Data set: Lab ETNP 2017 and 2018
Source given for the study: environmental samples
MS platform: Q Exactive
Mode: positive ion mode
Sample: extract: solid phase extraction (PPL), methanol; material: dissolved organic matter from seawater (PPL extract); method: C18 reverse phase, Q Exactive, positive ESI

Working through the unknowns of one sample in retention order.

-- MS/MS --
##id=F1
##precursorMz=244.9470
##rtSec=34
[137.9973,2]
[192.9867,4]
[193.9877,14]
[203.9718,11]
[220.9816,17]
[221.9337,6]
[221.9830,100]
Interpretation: Reads as inorganic or metal-containing ion. Estimated probability 0.80.

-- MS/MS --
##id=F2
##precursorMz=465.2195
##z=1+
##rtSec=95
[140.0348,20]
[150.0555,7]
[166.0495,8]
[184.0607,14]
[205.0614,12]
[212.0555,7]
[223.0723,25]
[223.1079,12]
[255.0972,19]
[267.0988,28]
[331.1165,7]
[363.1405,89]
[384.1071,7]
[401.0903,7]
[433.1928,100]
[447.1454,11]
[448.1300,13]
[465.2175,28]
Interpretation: Mass differences fit CH4O to 433.1928. Low-mass fragments fit 140.0348 C6H6NO3+.

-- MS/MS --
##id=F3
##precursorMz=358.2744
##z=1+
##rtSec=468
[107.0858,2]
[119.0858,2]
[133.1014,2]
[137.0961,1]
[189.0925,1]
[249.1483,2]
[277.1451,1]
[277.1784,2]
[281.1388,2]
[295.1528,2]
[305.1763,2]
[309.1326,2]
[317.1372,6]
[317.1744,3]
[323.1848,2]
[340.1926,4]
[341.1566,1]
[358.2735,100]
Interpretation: Low-mass fragments fit 137.0961 C9H13O+, 133.1014 C10H13+, 119.0858 C9H11+, 107.0858 C8H11+.
